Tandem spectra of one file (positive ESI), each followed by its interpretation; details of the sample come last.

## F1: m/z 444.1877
444.1841: 38 (C20H30NO10+ precursor)
427.1627: 29
427.1201: 29
409.1590: 85
409.1118: 64
391.1421: 100
391.0997: 39
381.1559: 29 (C19H25O8+ loss of CH5NO2)
381.1128: 42
373.1290: 44 (C20H21O7+ loss of H9NO3)
363.1453: 65 (C19H23O7+ loss of CH7NO3)
363.1076: 59 (C18H19O8+ loss of C2H11NO2)
349.1259: 33
349.0970: 33
345.1340: 69 (C19H21O6+ loss of CH9NO4)
345.0965: 28 (C18H17O7+ loss of C2H13NO3)
331.1188: 35 (C18H19O6+ loss of C2H11NO4)
327.1234: 31 (C19H19O5+ loss of CH11NO5)
317.1393: 34 (C18H21O5+ loss of C2H9NO5)
317.1016: 31 (C17H17O6+ loss of C3H13NO4)
313.1065: 28 (C18H17O5+ loss of C2H13NO5)
303.1231: 29 (C17H19O5+ loss of C3H11NO5)
299.1280: 28 (C18H19O4+ loss of C2H11NO6)
289.1079: 33
285.1114: 29
257.1188: 30
117.0549: 25 (C5H9O3+)
87.0443: 28 (C4H7O2+)
Annotation: Likely formula C20H26O10 ([M+NH4]+, ion C20H30NO10+). This scan alone may not settle the call. (p = 0.89). Observed at 3.9 min.

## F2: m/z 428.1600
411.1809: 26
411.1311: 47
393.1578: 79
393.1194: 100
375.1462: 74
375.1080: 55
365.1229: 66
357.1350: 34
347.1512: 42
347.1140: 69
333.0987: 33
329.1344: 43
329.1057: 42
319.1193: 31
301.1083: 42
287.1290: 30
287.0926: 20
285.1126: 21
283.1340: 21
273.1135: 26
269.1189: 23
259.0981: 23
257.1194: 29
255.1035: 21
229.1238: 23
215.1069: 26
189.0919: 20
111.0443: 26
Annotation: Reads as metal adduct ion. (p = 0.74). Observed at 3.9 min.

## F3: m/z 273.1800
273.1817: 9 (C13H25N2O4+ precursor)
255.1134: 6
241.1551: 21 (C12H21N2O3+ loss of CH4O)
224.1288: 8 (C12H18NO3+ loss of CH7NO)
213.1601: 1
206.1179: 5 (C12H16NO2+ loss of CH9NO2)
181.0864: 2
180.1387: 1
178.1231: 1
177.0919: 1
169.0863: 1
161.0816: 2
143.0707: 4 (C7H11O3+ loss of C6H14N2O)
135.0809: 1
131.1182: 5 (C6H15N2O+ loss of C7H10O3)
129.0549: 2
128.0707: 3
115.0756: 5 (C6H11O2+ loss of C7H14N2O2)
114.0916: 100 (C6H12NO+ loss of C7H13NO3)
111.0443: 10 (C6H7O2+ loss of C7H18N2O2)
101.0599: 1
97.0651: 3
96.0810: 5 (C6H10N+ loss of C7H15NO4)
93.0702: 1
83.0495: 2
Annotation: Likely formula C13H24N2O4 ([M+H]+, ion C13H25N2O4+). Likely class: Fatty Acyls. (p = 0.99). Observed at 3.9 min.
Possible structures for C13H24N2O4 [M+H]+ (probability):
- NC(=O)CCCCCNC(=O)CCCCCC(=O)O (in silico) (0.07)
- COC(=O)CCCCC(=O)NCCCCCC(N)=O (in silico) (0.05)
- none of these (0.88)

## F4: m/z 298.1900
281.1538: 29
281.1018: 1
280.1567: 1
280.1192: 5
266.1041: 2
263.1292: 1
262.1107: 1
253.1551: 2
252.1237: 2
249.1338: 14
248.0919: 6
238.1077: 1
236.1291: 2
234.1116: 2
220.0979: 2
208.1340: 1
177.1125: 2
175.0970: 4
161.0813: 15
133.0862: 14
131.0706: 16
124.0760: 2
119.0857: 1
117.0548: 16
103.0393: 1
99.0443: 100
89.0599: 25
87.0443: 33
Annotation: Low-mass fragments fit 133.0862 C6H13O3+, 89.0599 C4H9O2+, 87.0443 C4H7O2+. Often a marker: 89.0599 (polyethylene glycol unit); isomers are possible. Observed at 3.8 min.

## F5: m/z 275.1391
275.1398: 100 (C15H19N2O3+ precursor)
258.1128: 16 (C15H16NO3+ loss of NH3)
257.1287: 7 (C15H17N2O2+ loss of H2O)
230.1180: 2 (C14H16NO2+ loss of CH3NO)
229.1234: 3
221.1172: 4 (C13H17O3+ loss of C2H2N2)
215.1068: 7 (C14H15O2+ loss of CH4N2O)
214.1230: 14 (C14H16NO+ loss of CH3NO2)
207.1020: 3 (C12H15O3+ loss of C3H4N2)
203.1284: 2
187.1124: 2 (C13H15O+ loss of C2H4N2O2)
179.1070: 2 (C11H15O2+ loss of C4H4N2O)
161.0964: 4 (C11H13O+ loss of C4H6N2O2)
159.1173: 2 (C12H15+ loss of C3H4N2O3)
157.1016: 2 (C12H13+ loss of C3H6N2O3)
150.0918: 3 (C9H12NO+ loss of C6H7NO2)
147.0811: 6 (C10H11O+ loss of C5H8N2O2)
135.0807: 2 (C9H11O+ loss of C6H8N2O2)
132.1022: 3 (C6H14NO2+ loss of C9H5NO)
129.0917: 2 (C7H13O2+ loss of C8H6N2O)
126.0553: 2 (C6H8NO2+ loss of C9H11NO)
123.0805: 7 (C8H11O+ loss of C7H8N2O2)
119.0858: 4 (C9H11+ loss of C6H8N2O3)
111.0805: 2 (C7H11O+ loss of C8H8N2O2)
109.0650: 2 (C7H9O+ loss of C8H10N2O2)
107.0857: 4 (C8H11+ loss of C7H8N2O3)
105.0702: 3 (C8H9+ loss of C7H10N2O3)
93.0701: 3 (C7H9+ loss of C8H10N2O3)
Annotation: Ion formula C15H19N2O3+; adduct and structure open. This scan alone may not settle the call. (p = 0.95). Observed at 3.8 min.

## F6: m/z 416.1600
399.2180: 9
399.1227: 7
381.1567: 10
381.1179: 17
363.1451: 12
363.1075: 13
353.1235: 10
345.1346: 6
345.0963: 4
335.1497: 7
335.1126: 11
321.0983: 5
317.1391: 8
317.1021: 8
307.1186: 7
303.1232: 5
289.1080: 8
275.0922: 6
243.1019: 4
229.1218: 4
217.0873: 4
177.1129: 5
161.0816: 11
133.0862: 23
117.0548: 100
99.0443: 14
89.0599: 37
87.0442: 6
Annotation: Low-mass fragments fit 133.0862 C6H13O3+, 117.0548 C5H9O3+, 99.0443 C5H7O2+, 89.0599 C4H9O2+, 87.0442 C4H7O2+. Often a marker: 133.0862 (polyethylene glycol unit), 89.0599 (polyethylene glycol unit); isomers are possible. Observed at 3.9 min.

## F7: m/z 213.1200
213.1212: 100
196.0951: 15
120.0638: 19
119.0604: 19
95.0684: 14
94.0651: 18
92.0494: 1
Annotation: Not annotated. Observed at 4.0 min.

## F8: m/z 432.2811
415.2545: 21 (C18H39O10+ loss of NH3)
371.2275: 2
327.2018: 2
283.1755: 1
265.1653: 1
239.1492: 1
221.1390: 4
177.1125: 20 (C8H17O4+ (piece *CCOCCOCCOCCO))
175.0970: 1
133.0862: 72 (C6H13O3+ (piece *CCOCCOCCO))
131.0705: 2
89.0599: 100 (C4H9O2+ (piece *CCOCCO))
87.0443: 5 (C4H7O2+)
Annotation: Likely Nonaethylene glycol, OCCOCCOCCOCCOCCOCCOCCOCCOCCO (C18H38O10, [M+NH4]+). Likely class: Organooxygen compounds. (p = 0.88). Observed at 3.8 min.
Possible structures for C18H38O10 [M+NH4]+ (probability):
- Nonaethylene glycol, OCCOCCOCCOCCOCCOCCOCCOCCOCCO (0.88)
- none of these (0.12)

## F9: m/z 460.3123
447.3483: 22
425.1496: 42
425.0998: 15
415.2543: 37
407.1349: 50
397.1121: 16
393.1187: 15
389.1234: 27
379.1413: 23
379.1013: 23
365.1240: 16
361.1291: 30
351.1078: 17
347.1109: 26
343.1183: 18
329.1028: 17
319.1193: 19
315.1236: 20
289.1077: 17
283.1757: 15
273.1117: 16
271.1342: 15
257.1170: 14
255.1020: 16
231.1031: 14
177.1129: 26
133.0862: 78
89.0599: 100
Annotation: Ion formula probably C20H46NO10+. This scan alone may not settle the call. Some main peaks are unassigned, so the spectrum may be mixed. Observed at 3.9 min.

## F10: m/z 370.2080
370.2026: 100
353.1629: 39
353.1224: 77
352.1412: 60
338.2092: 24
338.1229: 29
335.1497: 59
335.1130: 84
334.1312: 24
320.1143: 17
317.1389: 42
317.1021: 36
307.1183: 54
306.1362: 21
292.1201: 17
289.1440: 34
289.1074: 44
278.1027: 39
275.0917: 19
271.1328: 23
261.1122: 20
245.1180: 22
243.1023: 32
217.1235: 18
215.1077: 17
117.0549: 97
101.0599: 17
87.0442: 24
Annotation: Low-mass fragments fit 117.0549 C5H9O3+, 101.0599 C5H9O2+, 87.0442 C4H7O2+. Observed at 3.9 min.

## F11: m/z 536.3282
483.2810: 4
447.3477: 2
245.1380: 1
219.1232: 4
213.1227: 1
212.1185: 21
201.1123: 4
177.1124: 8 (C8H17O4+)
175.0968: 5 (C8H15O4+)
157.0866: 5 (C8H13O3+)
139.0757: 2
133.0861: 22 (C6H13O3+)
131.0706: 13 (C6H11O3+)
117.0912: 5 (C6H13O2+)
113.0598: 24 (C6H9O2+)
97.0650: 2
95.0492: 5 (C6H7O+)
89.0599: 33 (C4H9O2+)
87.0443: 100 (C4H7O2+)
Annotation: Likely formula C22H46O13 ([M+NH4]+, ion C22H50NO13+). Likely class: Organooxygen compounds. (p = 0.83). Observed at 4.0 min.

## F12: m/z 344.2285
344.2235: 2
309.1329: 2
309.0962: 1
291.1222: 1
263.1494: 10 (C12H23O6+ loss of C2H11NO2)
175.0968: 34 (C8H15O4+ loss of C6H19NO4)
157.0863: 4
133.0862: 1
131.0705: 7 (C6H11O3+)
113.0598: 1
95.0492: 1
89.0598: 4 (C4H9O2+)
87.0442: 100 (C4H7O2+)
Annotation: [M+NH4]+ of C14H30O8; best candidate, uncertain: heptaethylene glycol, OCCOCCOCCOCCOCCOCCOCCO. (p = 0.68). Observed at 4.0 min.
Possible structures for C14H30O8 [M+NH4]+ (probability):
- heptaethylene glycol, OCCOCCOCCOCCOCCOCCOCCO (0.68)
- none of these (0.32)

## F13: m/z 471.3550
471.3549: 100 (C24H47N4O5+ precursor)
454.3301: 2
453.3437: 7 (C24H45N4O4+ loss of H2O)
453.1385: 1
447.3495: 1
439.1615: 1
436.1270: 1
435.3333: 1 (C24H43N4O3+ loss of 2 H2O)
418.1594: 1
389.1231: 2
379.1398: 1
372.1139: 1
358.2714: 10 (C18H36N3O4+ (piece *NCCCCCC(=O)NCCCCCC(=O)NCCCCCC(=O)O))
343.1186: 1
341.2444: 5 (C18H33N2O4+ (piece *CCCCCC(=O)NCCCCCC(=O)NCCCCCC(=O)O))
340.2606: 3 (C18H34N3O3+ (piece *C(=O)CCCCCNC(=O)CCCCCNC(=O)CCCCCN))
322.2506: 3 (C20H34O3+•)
245.1861: 6 (C12H25N2O3+ (piece *NCCCCCC(=O)NCCCCCC(=O)O))
228.1604: 10 (C12H22NO3+ (piece *CCCCCC(=O)NCCCCCC(=O)O))
227.1759: 7 (C12H23N2O2+ (piece *C(=O)CCCCCNC(=O)CCCCCN))
226.1925: 2 (C12H24N3O+)
210.1495: 6 (C12H20NO2+)
209.1648: 10 (C12H21N2O+)
171.0811: 1 (C12H11O+)
132.1027: 1 (C6H14NO2+ (piece *NCCCCCC(=O)O))
114.0917: 12 (C6H12NO+ (piece *C(=O)CCCCCN))
100.1121: 8 (C6H14N+)
96.0811: 3 (C6H10N+)
Annotation: Likely NCCCCCC(=O)NCCCCCC(=O)NCCCCCC(=O)NCCCCCC(=O)O (C24H46N4O5, [M+H]+). Likely class: Fatty Acyls. (p = 0.74). Observed at 3.9 min.
Possible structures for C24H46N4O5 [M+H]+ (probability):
- NCCCCCC(=O)NCCCCCC(=O)NCCCCCC(=O)NCCCCCC(=O)O (0.74)
- none of these (0.26)

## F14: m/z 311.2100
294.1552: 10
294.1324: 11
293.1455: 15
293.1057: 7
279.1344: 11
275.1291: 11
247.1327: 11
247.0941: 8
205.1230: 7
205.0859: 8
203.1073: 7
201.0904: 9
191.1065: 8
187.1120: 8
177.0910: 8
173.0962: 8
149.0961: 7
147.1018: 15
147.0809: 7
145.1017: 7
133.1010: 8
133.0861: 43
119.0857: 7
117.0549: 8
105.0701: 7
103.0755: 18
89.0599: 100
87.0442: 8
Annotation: Low-mass fragments fit 149.0961 C10H13O+, 147.1018 C7H15O3+, 145.1017 C11H13+, 133.1010 C10H13+, 133.0861 C6H13O3+, 119.0857 C9H11+, 105.0701 C8H9+, 103.0755 C5H11O2+, 89.0599 C4H9O2+, 87.0442 C4H7O2+. Often a marker: 133.0861 (polyethylene glycol unit), 89.0599 (polyethylene glycol unit); isomers are possible. Observed at 4.0 min.

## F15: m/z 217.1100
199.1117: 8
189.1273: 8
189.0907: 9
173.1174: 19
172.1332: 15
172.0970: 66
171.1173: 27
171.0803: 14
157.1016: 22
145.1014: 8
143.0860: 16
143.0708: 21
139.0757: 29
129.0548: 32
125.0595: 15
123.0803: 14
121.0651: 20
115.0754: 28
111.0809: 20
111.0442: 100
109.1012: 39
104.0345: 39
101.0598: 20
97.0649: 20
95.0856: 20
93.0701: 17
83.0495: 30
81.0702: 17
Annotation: Low-mass fragments fit 171.1173 C13H15+, 171.0803 C12H11O+, 157.1016 C12H13+, 145.1014 C11H13+, 143.0860 C11H11+, 123.0803 C8H11O+, 111.0809 C7H11O+, 109.1012 C8H13+, 97.0649 C6H9O+, 95.0856 C7H11+, 93.0701 C7H9+, 83.0495 C5H7O+, 81.0702 C6H9+. Observed at 3.8 min.

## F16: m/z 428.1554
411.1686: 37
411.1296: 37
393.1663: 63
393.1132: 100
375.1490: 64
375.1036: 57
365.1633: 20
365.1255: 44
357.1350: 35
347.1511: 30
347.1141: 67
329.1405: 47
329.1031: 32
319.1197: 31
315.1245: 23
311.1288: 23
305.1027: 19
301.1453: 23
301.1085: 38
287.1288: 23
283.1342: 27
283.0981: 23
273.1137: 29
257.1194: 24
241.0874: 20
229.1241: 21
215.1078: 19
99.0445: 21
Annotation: Ion formula probably C19H26NO10+. Another ion of the same compound would help confirm this. Observed at 3.8 min.

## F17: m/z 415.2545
398.1506: 7
380.1432: 14
362.1301: 8
361.1294: 5
352.1465: 5
334.1349: 5
319.1196: 5
316.1250: 4
273.1125: 5
241.1235: 5
231.1013: 4
229.1221: 4
217.0870: 5 (C13H13O3+ loss of C5H26O7)
215.1073: 5 (C14H15O2+)
213.0921: 5 (C14H13O2+)
203.1063: 3
201.0914: 5 (C13H13O2+)
189.0901: 4
187.0759: 4 (C12H11O2+)
177.1125: 16 (C8H17O4+ (piece *CCOCCOCCOCCO))
173.0972: 3
133.0862: 63 (C6H13O3+ (piece *CCOCCOCCO))
125.0599: 5 (C7H9O2+)
111.0442: 4 (C6H7O2+)
107.0857: 4
89.0599: 100 (C4H9O2+ (piece *CCOCCO))
87.0443: 5 (C4H7O2+)
83.0494: 5 (C5H7O+)
Annotation: Likely Nonaethylene glycol, OCCOCCOCCOCCOCCOCCOCCOCCOCCO (C18H38O10, [M+H]+). Likely class: Organooxygen compounds. (p = 0.83). Observed at 3.9 min.
Possible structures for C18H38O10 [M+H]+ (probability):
- Nonaethylene glycol, OCCOCCOCCOCCOCCOCCOCCOCCOCCO (0.83)
- none of these (0.17)

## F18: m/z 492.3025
447.3478: 2
439.2538: 4 (C20H39O10+ loss of 2 H2O + NH3)
245.1389: 2
219.1230: 3
201.1128: 2
177.1126: 5 (C8H17O4+)
175.0969: 7 (C8H15O4+)
157.0863: 5 (C8H13O3+)
139.0757: 2
133.0862: 17 (C6H13O3+)
131.0706: 14 (C6H11O3+)
117.0911: 4
113.0599: 18 (C6H9O2+)
99.0443: 1
97.0651: 2
95.0494: 5 (C6H7O+)
89.0599: 28 (C4H9O2+)
87.0443: 100 (C4H7O2+)
Annotation: Tentatively OCCOCCOCCOCCOCCOOCCOCCOCCOCCOCCO or a related isomer (C20H42O12, [M+NH4]+). Likely class: Organooxygen compounds. (p = 0.52). Observed at 3.8 min.
Possible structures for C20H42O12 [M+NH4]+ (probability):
- OCCOCCOCCOCCOCCOOCCOCCOCCOCCOCCO (0.20)
- none of these (0.80)

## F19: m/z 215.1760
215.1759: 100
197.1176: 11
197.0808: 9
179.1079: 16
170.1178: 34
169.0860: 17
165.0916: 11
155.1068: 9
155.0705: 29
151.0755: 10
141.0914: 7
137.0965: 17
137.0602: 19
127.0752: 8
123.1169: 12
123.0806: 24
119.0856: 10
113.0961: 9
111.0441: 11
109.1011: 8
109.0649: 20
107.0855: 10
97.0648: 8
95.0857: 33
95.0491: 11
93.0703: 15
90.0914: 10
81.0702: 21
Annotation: Precursor loses C2H7N to 170.1178. Low-mass fragments fit 170.1178 C9H16NO2+, 155.1068 C9H15O2+, 141.0914 C8H13O2+, 127.0752 C7H11O2+, 123.1169 C9H15+, 113.0961 C7H13O+, 109.1011 C8H13+, 107.0855 C8H11+, 97.0648 C6H9O+, 95.0857 C7H11+, 93.0703 C7H9+, 90.0914 C4H12NO+, 81.0702 C6H9+. Observed at 3.8 min.

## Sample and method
Source given for the study: environmental samples
MS platform: Q Exactive
Preparation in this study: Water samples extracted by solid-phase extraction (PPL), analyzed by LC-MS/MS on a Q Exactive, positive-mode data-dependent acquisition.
Extract: solid-phase extraction (PPL)
Material: reef seawater dissolved organic matter (PPL extract)
Setting: coral reef, Moorea
Dataset: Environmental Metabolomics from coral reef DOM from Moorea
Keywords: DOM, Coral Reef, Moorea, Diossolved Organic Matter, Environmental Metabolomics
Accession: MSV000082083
